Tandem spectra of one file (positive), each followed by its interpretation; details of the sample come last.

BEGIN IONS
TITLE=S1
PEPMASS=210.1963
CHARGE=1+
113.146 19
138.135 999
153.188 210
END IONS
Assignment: Ion formula C12H24N3+; adduct and structure open. A better scan would help confirm this. Much of the strong signal is not assigned to this ion. Retention time: 47.6 min.

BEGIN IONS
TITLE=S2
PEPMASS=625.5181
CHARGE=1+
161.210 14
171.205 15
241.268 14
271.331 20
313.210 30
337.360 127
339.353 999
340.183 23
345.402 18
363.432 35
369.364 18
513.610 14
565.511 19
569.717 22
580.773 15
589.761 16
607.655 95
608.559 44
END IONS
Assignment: Ion formula C41H69O4+; adduct and structure open. A better scan would help confirm this. Much of the strong signal is not assigned to this ion. Retention time: 47.3 min.

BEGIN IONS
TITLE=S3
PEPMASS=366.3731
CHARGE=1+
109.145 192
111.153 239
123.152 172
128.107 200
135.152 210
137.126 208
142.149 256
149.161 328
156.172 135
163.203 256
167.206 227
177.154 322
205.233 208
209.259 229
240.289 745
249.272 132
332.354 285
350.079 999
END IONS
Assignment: Ion formula C24H48NO+; adduct and structure open. A better scan would help confirm this. Much of the strong signal is not assigned to this ion. Retention time: 48.2 min.

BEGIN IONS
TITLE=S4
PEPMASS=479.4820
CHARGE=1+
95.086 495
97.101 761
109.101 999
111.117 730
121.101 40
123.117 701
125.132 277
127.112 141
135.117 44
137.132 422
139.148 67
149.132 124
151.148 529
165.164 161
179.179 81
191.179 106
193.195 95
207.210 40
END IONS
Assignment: Formula candidates: C32H63O2+ (100% of fragment height). If C32H63O2+: main product ions: 193.195 C14H25+, 191.179 C14H23+, 179.179 C13H23+, 165.164 C12H21+, 151.148 C11H19+, 149.132 C11H17+, 139.148 C10H19+, 137.132 C10H17+, 135.117 C10H15+, 127.112 C8H15O+, 125.132 C9H17+, 123.117 C9H15+, 121.101 C9H13+, 111.117 C8H15+, 109.101 C8H13+, 97.101 C7H13+, 95.086 C7H11+. Retention time: 48.8 min.

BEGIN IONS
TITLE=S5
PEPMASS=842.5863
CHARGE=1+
124.919 28
125.000 42 C2H6O4P+
184.073 999 C5H15NO4P+
219.800 31
255.141 30
264.268 236 C18H34N+
282.279 43 C18H36NO+
463.217 81
464.222 56
485.204 37
486.204 57
518.497 49
556.974 31
613.752 27
653.633 30
657.575 70
755.391 44
806.835 27
END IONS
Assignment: Best ion formula, uncertain: C46H85NO10P+. A better scan would help confirm this. Retention time: 47.5 min.

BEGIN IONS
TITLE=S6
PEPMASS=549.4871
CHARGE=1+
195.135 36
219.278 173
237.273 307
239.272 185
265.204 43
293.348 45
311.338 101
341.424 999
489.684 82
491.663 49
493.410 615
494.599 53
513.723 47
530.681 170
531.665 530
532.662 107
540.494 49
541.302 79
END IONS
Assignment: Ion formula C35H65O4+; adduct and structure open. A better scan would help confirm this. Retention time: 47.3 min.

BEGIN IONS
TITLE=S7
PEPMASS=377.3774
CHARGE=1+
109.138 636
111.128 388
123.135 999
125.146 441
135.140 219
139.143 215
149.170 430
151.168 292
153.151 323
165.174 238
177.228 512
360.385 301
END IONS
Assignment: Best ion formula, uncertain: C26H49O+. A better scan would help confirm this. Much of the strong signal is not assigned to this ion. Retention time: 48.5 min.

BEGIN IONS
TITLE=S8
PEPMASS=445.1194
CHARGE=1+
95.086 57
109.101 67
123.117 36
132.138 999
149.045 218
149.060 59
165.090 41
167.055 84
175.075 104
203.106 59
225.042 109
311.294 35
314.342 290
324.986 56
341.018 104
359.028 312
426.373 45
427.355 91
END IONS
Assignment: Reads as siloxane background ion. Retention time: 47.0 min.

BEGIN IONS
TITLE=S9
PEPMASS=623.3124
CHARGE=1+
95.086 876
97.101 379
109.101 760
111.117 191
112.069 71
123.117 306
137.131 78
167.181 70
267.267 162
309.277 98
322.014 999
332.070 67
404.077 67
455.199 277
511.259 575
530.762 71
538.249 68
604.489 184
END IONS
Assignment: Small ions: 123.117 C9H15+, 111.117 C8H15+, 109.101 C8H13+, 97.101 C7H13+, 95.086 C7H11+. Retention time: 47.5 min.

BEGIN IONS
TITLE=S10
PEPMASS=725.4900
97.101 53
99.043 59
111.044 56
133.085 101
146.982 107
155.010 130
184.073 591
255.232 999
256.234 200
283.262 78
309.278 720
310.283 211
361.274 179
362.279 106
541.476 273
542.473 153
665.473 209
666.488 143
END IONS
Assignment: Losses from the precursor: C2H4O2 to 665.473. Small ions: 97.101 C7H13+. Retention time: 48.2 min.

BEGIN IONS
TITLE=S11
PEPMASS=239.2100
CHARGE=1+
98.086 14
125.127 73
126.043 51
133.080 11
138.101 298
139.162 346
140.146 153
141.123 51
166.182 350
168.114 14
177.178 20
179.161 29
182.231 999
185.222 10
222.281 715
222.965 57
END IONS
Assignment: Ion formula C14H27N2O+; adduct and structure open. A better scan would help confirm this. Much of the strong signal is not assigned to this ion. Retention time: 46.3 min.

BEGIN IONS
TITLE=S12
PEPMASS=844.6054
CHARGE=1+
95.085 40 C7H11+
108.003 26
184.073 999 C5H15NO4P+
199.032 29
227.201 40 C14H27O2+
252.268 114 C17H34N+
255.231 36
264.268 737 C18H34N+
282.279 107 C18H36NO+
283.265 48 C18H35O2+
463.219 51
464.225 50
488.225 54
489.220 30
528.346 27
536.908 27
640.189 26
734.145 27
END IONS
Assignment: Probably PC 38:3;O2, C46H86NO10P, as [M+H]+. Retention time: 47.2 min.

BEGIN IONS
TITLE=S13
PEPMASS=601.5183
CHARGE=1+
91.054 74 C7H7+
93.070 262 C7H9+
95.086 999 C7H11+
97.101 307 C7H13+
107.086 234 C8H11+
109.101 585 C8H13+
111.117 99 C8H15+
119.086 70 C9H11+
121.101 418 C9H13+
123.117 260 C9H15+
133.101 60 C10H13+
135.117 344 C10H15+
137.132 121 C10H17+
147.117 54 C11H15+
149.133 179 C11H17+
151.148 54 C11H19+
163.148 78 C12H19+
601.515 132 C39H69O4+ precursor
END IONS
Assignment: C39H69O4+; most likely C39H70O5 as [M+H-H2O]+. No structure assigned. Retention time: 47.3 min.

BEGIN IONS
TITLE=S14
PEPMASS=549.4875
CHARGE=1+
95.086 402 C7H11+
97.101 230 C7H13+
107.086 60 C8H11+
109.101 276 C8H13+
111.081 145 C7H11O+
111.117 104 C8H15+
121.101 357 C9H13+
123.117 210 C9H15+
135.117 292 C10H15+
137.133 130 C10H17+
149.133 103 C11H17+
219.211 152 C16H27+
237.221 71 C16H29O+
239.237 99 C16H31O+
313.274 258 C19H37O3+
437.224 296
493.287 99
549.488 999 C35H65O4+ precursor
END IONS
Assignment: C35H65O4+; most likely C35H66O5 as [M+H-H2O]+. No structure assigned. A better scan would help confirm this. Retention time: 46.2 min.

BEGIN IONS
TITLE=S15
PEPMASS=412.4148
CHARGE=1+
95.086 137 C7H11+
97.101 160 C7H13+
100.076 97 C5H10NO+
109.101 168 C8H13+
111.116 78 C8H15+
123.117 212 C9H15+
125.097 57 C8H13O+
137.132 62 C10H17+
298.311 91 C19H40NO+
301.141 257
326.342 290 C21H44NO+ (loss of C5H10O)
338.377 378 C23H48N+ (loss of C3H6O2)
356.386 166
368.389 134 C24H50NO+ (loss of C2H4O)
377.362 59
382.403 130 C25H52NO+ (loss of CH2O)
394.402 316 C26H52NO+ (loss of H2O)
412.416 999 C26H54NO2+ precursor
END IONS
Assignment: Best ion formula, uncertain: C26H54NO2+. A better scan would help confirm this. Retention time: 47.5 min.

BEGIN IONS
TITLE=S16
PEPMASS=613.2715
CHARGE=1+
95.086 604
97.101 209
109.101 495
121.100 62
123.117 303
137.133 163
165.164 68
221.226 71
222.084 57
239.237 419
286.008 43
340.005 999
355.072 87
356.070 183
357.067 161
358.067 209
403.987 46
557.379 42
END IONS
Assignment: Small ions: 165.164 C12H21+, 137.133 C10H17+, 123.117 C9H15+, 109.101 C8H13+, 97.101 C7H13+, 95.086 C7H11+. Retention time: 49.0 min.

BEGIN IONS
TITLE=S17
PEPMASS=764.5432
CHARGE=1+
91.054 140 C7H7+
93.070 174 C7H9+
95.086 239 C7H11+
98.984 77 H4O4P+
105.070 115 C8H9+
107.085 133 C8H11+
109.101 115 C8H13+
117.070 82 C9H9+
119.085 112 C9H11+
121.101 103 C9H13+
131.086 91 C10H11+
147.080 80 C10H11O+
155.010 249 C3H8O5P+
180.174 95 C12H22N+
184.073 999 C5H15NO4P+
185.077 117
211.036 77 C6H12O6P+
292.300 74 C20H38N+
END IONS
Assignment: Best ion formula, uncertain: C40H79NO10P+. A better scan would help confirm this. Retention time: 47.4 min.

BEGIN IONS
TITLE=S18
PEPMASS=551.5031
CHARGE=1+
95.086 417 C7H11+
97.101 149 C7H13+
99.081 7
109.101 321 C8H13+
111.117 49 C8H15+
121.101 14
123.117 185 C9H15+
125.132 32 C9H17+
137.132 90 C10H17+
139.148 9
151.148 38 C11H19+
165.164 24 C12H21+
221.226 48 C16H29+
237.224 7
239.237 248 C16H31O+
439.203 42
495.266 39
551.503 999 C35H67O4+ precursor
END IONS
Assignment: Ion formula C35H67O4+; adduct and structure open. Retention time: 49.3 min.

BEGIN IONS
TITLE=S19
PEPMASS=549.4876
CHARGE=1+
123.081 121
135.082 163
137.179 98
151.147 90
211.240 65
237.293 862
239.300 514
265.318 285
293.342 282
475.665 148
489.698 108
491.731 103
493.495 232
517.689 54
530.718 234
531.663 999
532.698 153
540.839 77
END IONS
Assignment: Ion formula C35H65O4+; adduct and structure open. A better scan would help confirm this. Retention time: 49.1 min.

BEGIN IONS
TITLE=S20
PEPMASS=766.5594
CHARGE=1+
93.070 107 C7H9+
95.086 157 C7H11+
104.107 180
105.070 84 C8H9+
109.101 93 C8H13+
119.086 94 C9H11+
121.101 147 C9H13+
131.086 97 C10H11+
184.073 999 C5H15NO4P+
246.089 159 C10H17NO4P+
278.152 80 C12H25NO4P+
292.303 79
339.289 124 C21H39O3+
377.269 161 C23H37O4+
431.216 147
526.401 124
583.375 140
625.522 129
END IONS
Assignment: Best ion formula, uncertain: C40H81NO10P+. A better scan would help confirm this. Retention time: 48.4 min.

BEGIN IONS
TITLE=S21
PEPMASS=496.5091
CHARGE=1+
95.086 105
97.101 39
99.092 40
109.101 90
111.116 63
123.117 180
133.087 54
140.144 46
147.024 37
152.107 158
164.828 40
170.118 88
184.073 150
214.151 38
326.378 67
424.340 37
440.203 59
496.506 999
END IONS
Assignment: Small ions: 140.144 C9H18N+, 123.117 C9H15+, 111.116 C8H15+, 109.101 C8H13+, 99.092 C5H11N2+, 97.101 C7H13+, 95.086 C7H11+. Retention time: 48.9 min.

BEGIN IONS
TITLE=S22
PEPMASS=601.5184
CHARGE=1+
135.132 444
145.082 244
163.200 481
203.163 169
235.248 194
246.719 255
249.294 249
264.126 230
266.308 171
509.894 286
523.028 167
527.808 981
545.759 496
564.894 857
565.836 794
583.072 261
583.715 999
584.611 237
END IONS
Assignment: Best ion formula, uncertain: C39H69O4+. A better scan would help confirm this. Retention time: 48.3 min.

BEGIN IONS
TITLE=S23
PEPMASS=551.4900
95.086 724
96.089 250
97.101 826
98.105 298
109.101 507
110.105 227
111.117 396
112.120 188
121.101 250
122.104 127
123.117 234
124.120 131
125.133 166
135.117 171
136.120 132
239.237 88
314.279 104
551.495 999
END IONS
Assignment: Small ions: 135.117 C10H15+, 125.133 C9H17+, 123.117 C9H15+, 121.101 C9H13+, 111.117 C8H15+, 109.101 C8H13+, 97.101 C7H13+, 95.086 C7H11+. Retention time: 46.4 min.

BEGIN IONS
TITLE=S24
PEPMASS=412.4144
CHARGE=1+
95.085 80 C7H11+
97.101 128 C7H13+
109.101 166 C8H13+
111.117 83 C8H15+
123.117 149 C9H15+
126.047 71
149.133 96 C11H17+
201.239 65
301.141 538
312.369 75
313.367 102
338.379 500 C23H48N+ (loss of C3H6O2)
352.394 162 C24H50N+ (loss of C2H4O2)
353.928 64
382.404 113 C25H52NO+ (loss of CH2O)
394.404 601 C26H52NO+ (loss of H2O)
407.301 65
412.417 999 C26H54NO2+ precursor
END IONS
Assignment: C26H54NO2+; most likely C26H53NO2 as [M+H]+. No structure assigned. Retention time: 48.5 min.

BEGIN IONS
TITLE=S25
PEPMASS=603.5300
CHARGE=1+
93.070 166 C7H9+
95.086 839 C7H11+
96.089 226
97.101 274 C7H13+
107.086 140 C8H11+
109.101 407 C8H13+
110.105 134
111.117 102 C8H15+
121.101 293 C9H13+
122.104 118
123.117 177 C9H15+
135.117 286 C10H15+
136.120 127
137.132 121 C10H17+
149.132 142 C11H17+
265.253 113 C18H33O+
266.256 133
603.535 999 C39H71O4+ precursor
END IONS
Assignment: C39H71O4+; most likely C39H72O5 as [M+H-H2O]+. No structure assigned. A better scan would help confirm this. Retention time: 47.8 min.

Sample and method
Species: Homo sapiens
MS platform: LTQ Orbitrap Velos
Material: primary human airway epithelial cells
Treatment: mock infection
Time: 12 h
Method: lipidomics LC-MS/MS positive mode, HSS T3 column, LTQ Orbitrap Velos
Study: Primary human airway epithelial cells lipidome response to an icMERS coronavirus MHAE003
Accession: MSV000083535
